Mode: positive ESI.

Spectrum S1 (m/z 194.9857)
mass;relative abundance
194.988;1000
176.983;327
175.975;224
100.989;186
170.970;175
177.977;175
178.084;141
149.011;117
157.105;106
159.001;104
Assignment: Reads as inorganic or metal-containing ion. This scan alone may not settle the call. Observed at 59 s.

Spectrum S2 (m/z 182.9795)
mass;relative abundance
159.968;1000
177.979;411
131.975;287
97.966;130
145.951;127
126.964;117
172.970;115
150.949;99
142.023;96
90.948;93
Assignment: Reads as inorganic or metal-containing ion. Observed at 62 s.

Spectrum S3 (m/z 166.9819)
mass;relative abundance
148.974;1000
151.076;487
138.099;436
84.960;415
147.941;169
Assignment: Reads as inorganic or metal-containing ion. This scan alone may not settle the call. Observed at 67 s.

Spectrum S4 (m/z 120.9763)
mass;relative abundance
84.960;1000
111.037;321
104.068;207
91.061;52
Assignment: Reads as inorganic or metal-containing ion. This scan alone may not settle the call. Observed at 79 s.

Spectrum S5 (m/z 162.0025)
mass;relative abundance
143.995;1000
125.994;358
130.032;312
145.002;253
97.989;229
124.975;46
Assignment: Reads as inorganic or metal-containing ion. This scan alone may not settle the call. Observed at 82 s.

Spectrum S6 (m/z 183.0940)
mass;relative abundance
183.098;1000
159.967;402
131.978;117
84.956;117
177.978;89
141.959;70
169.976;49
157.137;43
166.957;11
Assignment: Reads as inorganic or metal-containing ion. This scan alone may not settle the call. Observed at 86 s.

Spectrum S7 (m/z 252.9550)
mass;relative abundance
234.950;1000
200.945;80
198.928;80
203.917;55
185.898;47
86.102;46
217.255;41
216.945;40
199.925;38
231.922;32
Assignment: Reads as inorganic or metal-containing ion. Observed at 86 s.

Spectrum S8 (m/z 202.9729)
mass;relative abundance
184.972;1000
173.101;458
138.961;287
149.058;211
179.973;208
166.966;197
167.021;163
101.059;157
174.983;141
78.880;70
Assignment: Reads as inorganic or metal-containing ion. This scan alone may not settle the call. Observed at 91 s.

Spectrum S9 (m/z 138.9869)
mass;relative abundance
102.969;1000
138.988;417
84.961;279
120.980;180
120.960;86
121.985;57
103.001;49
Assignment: Reads as inorganic or metal-containing ion. This scan alone may not settle the call. Observed at 93 s.

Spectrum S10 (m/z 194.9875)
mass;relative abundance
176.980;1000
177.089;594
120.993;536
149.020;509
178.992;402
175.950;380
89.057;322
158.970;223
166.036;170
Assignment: Reads as inorganic or metal-containing ion. This scan alone may not settle the call. Observed at 93 s.

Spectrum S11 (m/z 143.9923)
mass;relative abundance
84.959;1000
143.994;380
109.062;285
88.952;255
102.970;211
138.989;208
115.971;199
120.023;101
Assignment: Reads as inorganic or metal-containing ion. This scan alone may not settle the call. Observed at 99 s.

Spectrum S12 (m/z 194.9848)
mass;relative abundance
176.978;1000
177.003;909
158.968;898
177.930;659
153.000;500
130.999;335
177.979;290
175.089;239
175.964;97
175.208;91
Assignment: Reads as inorganic or metal-containing ion. This scan alone may not settle the call. Observed at 115 s.

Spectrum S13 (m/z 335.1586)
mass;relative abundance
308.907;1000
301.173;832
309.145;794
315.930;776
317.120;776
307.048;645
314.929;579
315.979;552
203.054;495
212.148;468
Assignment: Ion formula probably C20H24NaO3+. Another ion of the same compound would help confirm this. Observed at 120 s.

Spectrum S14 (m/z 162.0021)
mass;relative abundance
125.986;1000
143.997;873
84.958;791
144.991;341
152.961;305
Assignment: Reads as inorganic or metal-containing ion. Observed at 121 s.

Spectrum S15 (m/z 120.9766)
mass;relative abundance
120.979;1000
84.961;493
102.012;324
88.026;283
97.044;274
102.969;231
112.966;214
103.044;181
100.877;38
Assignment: Reads as inorganic or metal-containing ion. This scan alone may not settle the call. Observed at 121 s.

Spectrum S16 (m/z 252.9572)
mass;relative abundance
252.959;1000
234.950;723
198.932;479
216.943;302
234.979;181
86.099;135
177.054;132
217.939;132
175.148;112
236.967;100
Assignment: Reads as inorganic or metal-containing ion. This scan alone may not settle the call. Observed at 123 s.

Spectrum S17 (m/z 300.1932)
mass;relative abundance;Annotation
283.171;1000;C19H23O2+ (loss of NH3)
284.180;106;
102.063;91;
133.087;90;
149.055;81;
281.935;74;
197.991;69;
278.008;65;
116.069;58;C5H10NO2+ (loss of C14H16)
207.098;57;
Assignment: Ion formula probably C19H26NO2+. This scan alone may not settle the call. Observed at 127 s.

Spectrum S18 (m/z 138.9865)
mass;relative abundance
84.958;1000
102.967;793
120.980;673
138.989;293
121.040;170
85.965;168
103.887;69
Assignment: Reads as inorganic or metal-containing ion. This scan alone may not settle the call. Observed at 129 s.

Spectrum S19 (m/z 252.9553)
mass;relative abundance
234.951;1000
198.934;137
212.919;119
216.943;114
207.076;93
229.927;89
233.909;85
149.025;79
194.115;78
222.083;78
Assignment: Reads as inorganic or metal-containing ion. This scan alone may not settle the call. Observed at 145 s.

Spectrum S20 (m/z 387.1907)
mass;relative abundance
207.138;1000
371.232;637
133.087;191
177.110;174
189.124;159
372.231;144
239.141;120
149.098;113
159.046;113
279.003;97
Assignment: Not annotated. Observed at 146 s.

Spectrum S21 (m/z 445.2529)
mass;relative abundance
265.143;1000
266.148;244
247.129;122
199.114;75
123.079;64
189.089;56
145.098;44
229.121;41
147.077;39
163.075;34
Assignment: Tentative formulas, best first: C21H37N2O8+, score 0.12; C25H37N2O3S+, score 0.12. Observed at 151 s.

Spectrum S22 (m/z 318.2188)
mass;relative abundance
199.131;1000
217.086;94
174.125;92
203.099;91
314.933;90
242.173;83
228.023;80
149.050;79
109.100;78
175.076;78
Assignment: Tentative formulas, best first: C16H33NO3P+, score 0.42. Observed at 160 s.

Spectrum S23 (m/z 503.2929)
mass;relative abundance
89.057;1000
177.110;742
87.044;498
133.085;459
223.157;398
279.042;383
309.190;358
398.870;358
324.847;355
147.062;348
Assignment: Fragments with one fitting formula: 87.044 C4H7O2+. Observed at 169 s.

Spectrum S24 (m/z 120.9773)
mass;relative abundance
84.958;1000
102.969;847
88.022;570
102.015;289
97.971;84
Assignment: Reads as inorganic or metal-containing ion. This scan alone may not settle the call. Observed at 170 s.

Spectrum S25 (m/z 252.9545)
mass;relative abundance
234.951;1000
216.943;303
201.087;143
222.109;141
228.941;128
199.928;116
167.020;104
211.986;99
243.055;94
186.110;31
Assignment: Reads as inorganic or metal-containing ion. Observed at 171 s.

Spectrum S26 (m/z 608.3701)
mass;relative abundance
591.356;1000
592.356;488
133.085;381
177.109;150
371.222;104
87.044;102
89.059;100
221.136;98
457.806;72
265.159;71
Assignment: Fragments with one fitting formula: 89.059 C4H9O2+, 87.044 C4H7O2+. Observed at 177 s.

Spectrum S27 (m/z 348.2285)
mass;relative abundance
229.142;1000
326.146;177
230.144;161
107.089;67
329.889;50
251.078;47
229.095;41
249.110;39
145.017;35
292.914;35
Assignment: Tentative formulas, best first: C19H30N3O3+, score 0.08. Observed at 177 s.

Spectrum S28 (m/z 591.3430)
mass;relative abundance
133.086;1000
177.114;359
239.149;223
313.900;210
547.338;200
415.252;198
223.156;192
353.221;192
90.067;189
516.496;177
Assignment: Unassigned. Observed at 178 s.

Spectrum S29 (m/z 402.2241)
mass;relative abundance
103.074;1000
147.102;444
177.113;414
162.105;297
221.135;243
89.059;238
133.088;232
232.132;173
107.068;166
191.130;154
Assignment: Fragments with one fitting formula: 89.059 C4H9O2+. Often a marker: 89.059 (polyethylene glycol unit); isomers are possible. Observed at 207 s.

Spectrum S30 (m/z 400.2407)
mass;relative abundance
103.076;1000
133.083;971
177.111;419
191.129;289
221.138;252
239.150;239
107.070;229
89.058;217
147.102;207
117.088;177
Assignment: Fragments with one fitting formula: 107.070 C4H11O3+. Observed at 207 s.

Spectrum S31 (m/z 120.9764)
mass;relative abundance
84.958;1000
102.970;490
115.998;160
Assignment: Reads as inorganic or metal-containing ion. This scan alone may not settle the call. Observed at 222 s.

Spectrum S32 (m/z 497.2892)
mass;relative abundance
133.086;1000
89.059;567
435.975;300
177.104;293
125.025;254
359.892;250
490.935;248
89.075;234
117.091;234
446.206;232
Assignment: Tentative formulas, best first: C23H46O9P+, score 0.15. Fragments with one fitting formula: 89.059 C4H9O2+. Often a marker: 89.059 (polyethylene glycol unit); isomers are possible. Observed at 228 s.

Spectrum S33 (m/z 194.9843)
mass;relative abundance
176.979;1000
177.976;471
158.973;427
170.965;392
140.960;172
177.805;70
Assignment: Reads as inorganic or metal-containing ion. Observed at 245 s.

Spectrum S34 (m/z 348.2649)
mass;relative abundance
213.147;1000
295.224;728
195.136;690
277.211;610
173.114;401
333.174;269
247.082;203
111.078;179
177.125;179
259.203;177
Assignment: Tentative formulas, best first: C20H34N3O2+, score 0.11. Observed at 251 s.

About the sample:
Source: Homo sapiens
Instrument: maXis
Sample: extract: ethanol-water 1:1; clinical group: healthy; method: C18 reverse phase, ESI positive, maXis; material: facial skin swab
Title: Shiseido skin samples
